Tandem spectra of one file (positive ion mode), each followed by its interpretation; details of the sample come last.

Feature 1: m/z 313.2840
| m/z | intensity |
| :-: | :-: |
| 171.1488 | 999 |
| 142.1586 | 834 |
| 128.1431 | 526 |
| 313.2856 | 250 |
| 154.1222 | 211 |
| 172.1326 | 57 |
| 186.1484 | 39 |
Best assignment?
Tentative composition C18H37N2O2+. RT = 339 s.
Peaks: m/z 313.2856 C18H37N2O2+ (precursor); m/z 172.1326 C9H18NO2+; m/z 171.1488 C9H19N2O+; m/z 154.1222 C9H16NO+; m/z 142.1586 C9H20N+; m/z 128.1431 C8H18N+

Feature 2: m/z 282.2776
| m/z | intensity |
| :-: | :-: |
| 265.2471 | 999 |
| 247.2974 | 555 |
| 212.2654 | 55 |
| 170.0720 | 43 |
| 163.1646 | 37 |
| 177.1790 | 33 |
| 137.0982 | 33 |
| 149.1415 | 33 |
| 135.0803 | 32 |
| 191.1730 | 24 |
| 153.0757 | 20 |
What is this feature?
Tentative composition C18H36NO+. RT = 399 s

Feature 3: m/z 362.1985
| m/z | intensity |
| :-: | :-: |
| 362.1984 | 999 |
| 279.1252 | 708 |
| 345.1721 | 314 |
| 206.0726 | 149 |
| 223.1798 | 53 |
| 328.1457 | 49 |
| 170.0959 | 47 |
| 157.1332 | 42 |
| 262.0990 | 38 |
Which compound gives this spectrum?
Formula candidates: C20H29ClN3O+ 0.38. Mass differences fit NH3 to 345.1721. Small ions: 170.0959 C12H12N+, 157.1332 C8H17N2O+. RT = 333 s

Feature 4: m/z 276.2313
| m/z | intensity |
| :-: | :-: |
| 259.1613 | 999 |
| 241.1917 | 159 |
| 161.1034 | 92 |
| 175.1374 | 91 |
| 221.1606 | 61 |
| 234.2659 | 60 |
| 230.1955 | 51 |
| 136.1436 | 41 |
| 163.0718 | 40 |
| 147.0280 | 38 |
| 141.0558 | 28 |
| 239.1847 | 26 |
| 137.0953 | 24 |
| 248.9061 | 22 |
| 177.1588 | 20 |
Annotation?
Composition C18H30NO+; not identified further. This scan alone may not settle the call. Some main peaks are unassigned, so the spectrum may be mixed. RT = 379 s

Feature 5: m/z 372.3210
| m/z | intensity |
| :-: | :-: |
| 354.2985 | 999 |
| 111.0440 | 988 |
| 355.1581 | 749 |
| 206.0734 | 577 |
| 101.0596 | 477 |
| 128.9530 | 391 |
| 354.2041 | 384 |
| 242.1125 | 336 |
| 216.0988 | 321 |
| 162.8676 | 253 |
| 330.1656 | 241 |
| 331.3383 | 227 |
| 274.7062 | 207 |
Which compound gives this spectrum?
Small ions: 111.0440 C6H7O2+, 101.0596 C5H9O2+. RT = 324 s

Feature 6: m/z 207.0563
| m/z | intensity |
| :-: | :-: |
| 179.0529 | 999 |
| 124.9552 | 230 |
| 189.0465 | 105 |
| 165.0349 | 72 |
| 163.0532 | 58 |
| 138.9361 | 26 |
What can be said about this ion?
Composition C12H12ClO+; not identified further. This scan alone may not settle the call. Some main peaks are unassigned, so the spectrum may be mixed. RT = 345 s

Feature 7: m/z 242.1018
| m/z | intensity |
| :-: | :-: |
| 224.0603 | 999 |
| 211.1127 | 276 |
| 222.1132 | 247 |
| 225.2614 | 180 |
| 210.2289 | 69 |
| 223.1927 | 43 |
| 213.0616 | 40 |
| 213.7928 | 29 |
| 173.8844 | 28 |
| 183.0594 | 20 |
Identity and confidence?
Tentative composition C11H16NO5+. This scan alone may not settle the call. Some main peaks are unassigned, so the spectrum may be mixed. RT = 391 s

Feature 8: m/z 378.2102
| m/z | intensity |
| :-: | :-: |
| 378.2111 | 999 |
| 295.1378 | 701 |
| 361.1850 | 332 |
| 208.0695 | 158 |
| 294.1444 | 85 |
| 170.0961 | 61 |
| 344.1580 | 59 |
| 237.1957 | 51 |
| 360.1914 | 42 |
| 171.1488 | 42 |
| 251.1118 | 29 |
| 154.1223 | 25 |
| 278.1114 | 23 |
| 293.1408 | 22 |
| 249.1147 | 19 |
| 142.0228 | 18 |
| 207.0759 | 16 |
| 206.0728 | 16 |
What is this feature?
Formula candidates: C16H29N5NaO4+ 0.26. Mass differences fit NH3 to 361.1850. Small ions: 171.1488 C9H19N2O+, 170.0961 C12H12N+. RT = 358 s

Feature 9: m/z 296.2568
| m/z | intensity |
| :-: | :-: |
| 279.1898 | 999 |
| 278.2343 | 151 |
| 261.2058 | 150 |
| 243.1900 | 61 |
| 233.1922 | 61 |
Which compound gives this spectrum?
Tentative composition C18H34NO2+. Some main peaks are unassigned, so the spectrum may be mixed. RT = 397 s

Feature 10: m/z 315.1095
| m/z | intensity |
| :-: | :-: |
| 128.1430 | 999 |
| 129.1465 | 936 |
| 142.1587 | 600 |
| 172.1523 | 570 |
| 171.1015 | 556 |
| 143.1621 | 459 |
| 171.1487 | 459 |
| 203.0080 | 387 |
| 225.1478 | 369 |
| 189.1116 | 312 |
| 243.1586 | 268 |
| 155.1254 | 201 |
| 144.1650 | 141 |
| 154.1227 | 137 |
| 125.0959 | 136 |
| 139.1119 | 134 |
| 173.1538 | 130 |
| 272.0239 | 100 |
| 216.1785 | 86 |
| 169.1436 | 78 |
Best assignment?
Small ions: 171.1015 C9H15O3+, 154.1227 C9H16NO+, 139.1119 C9H15O+, 128.1430 C8H18N+, 125.0959 C8H13O+. RT = 335 s

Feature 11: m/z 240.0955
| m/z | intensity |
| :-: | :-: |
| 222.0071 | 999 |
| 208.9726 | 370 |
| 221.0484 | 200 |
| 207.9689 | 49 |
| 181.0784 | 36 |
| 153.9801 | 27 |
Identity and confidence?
Tentative composition C13H17ClNO+. The selected precursor is its M+2 isotope peak. RT = 376 s

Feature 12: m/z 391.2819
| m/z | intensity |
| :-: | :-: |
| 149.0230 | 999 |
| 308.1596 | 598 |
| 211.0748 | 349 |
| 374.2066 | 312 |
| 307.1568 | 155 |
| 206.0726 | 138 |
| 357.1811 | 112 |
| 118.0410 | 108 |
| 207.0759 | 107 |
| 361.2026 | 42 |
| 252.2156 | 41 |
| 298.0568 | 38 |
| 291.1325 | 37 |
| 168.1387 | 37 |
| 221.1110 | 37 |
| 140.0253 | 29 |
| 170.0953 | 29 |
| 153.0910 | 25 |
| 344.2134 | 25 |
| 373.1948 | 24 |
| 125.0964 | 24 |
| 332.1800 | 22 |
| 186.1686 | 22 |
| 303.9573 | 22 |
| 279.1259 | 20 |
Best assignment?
Tentative composition C24H39O4+. RT = 400 s

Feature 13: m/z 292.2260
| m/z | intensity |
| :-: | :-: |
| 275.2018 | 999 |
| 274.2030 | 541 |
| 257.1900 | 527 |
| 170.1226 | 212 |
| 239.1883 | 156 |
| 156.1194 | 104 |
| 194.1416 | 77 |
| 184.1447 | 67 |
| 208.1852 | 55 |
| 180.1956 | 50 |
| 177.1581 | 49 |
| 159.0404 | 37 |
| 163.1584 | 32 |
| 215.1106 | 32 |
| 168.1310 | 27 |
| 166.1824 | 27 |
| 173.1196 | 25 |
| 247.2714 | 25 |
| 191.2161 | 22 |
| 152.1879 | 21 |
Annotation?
Composition C18H30NO2+; not identified further. RT = 368 s

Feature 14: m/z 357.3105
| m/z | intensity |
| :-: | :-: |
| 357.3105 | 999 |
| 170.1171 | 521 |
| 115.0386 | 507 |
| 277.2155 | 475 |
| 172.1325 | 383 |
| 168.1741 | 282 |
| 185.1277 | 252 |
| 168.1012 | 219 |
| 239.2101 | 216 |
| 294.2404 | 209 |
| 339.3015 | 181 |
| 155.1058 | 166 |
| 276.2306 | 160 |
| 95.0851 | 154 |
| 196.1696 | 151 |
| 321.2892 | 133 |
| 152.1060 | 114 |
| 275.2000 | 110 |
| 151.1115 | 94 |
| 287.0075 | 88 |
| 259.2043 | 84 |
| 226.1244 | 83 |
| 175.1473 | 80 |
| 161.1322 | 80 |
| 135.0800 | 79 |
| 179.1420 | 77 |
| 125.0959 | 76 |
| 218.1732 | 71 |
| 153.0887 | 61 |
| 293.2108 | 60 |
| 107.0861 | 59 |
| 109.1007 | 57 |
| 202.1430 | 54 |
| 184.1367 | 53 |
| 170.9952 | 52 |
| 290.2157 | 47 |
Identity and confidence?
Tentative composition C20H41N2O3+. RT = 403 s.
Peaks: m/z 357.3105 C20H41N2O3+ (precursor); m/z 339.3015 C20H39N2O2+ (H2O lost); m/z 321.2892 C20H37N2O+ (2 H2O lost); m/z 276.2306 C18H30NO+ (C2H11NO2 lost); m/z 202.1430 C10H20NO3+; m/z 196.1696 C12H22NO+; m/z 185.1277 C9H17N2O2+; m/z 179.1420 C12H19O+; m/z 175.1473 C13H19+; m/z 172.1325 C9H18NO2+; m/z 170.1171 C9H16NO2+; m/z 168.1741 C11H22N+; m/z 168.1012 C9H14NO2+; m/z 161.1322 C12H17+; m/z 155.1058 C9H15O2+; m/z 152.1060 C9H14NO+; m/z 151.1115 C10H15O+; m/z 135.0800 C9H11O+; m/z 125.0959 C8H13O+; m/z 115.0386 C5H7O3+; m/z 109.1007 C8H13+; m/z 107.0861 C8H11+; m/z 95.0851 C7H11+

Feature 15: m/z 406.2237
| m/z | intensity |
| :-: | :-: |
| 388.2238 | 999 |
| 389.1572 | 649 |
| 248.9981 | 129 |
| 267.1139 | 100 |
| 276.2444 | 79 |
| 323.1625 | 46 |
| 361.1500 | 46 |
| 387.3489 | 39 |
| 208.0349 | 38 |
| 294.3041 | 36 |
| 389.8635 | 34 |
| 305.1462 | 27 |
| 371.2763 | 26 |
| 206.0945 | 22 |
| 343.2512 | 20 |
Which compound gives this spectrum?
Composition C22H33ClN3O2+; not identified further. This scan alone may not settle the call. Some main peaks are unassigned, so the spectrum may be mixed. RT = 324 s

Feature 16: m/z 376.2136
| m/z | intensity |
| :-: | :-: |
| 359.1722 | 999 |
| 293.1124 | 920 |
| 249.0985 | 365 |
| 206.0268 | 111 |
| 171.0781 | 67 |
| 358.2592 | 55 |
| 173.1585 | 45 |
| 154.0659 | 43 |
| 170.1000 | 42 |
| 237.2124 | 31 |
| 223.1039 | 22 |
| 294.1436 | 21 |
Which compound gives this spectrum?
Tentative composition C21H31ClN3O+. This scan alone may not settle the call. Some main peaks are unassigned, so the spectrum may be mixed. RT = 350 s

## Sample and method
Species: Mus musculus
Acquired on: LTQ Orbitrap Velos
Sample: extract: MPLEx chloroform/methanol, lipid phase; material: brain cortex; method: LC-MS/MS lipidomics, positive mode, C18 150 mm; time: 6 days; strain: C57BL/6J; treatment: West Nile virus E218A mutant
Study: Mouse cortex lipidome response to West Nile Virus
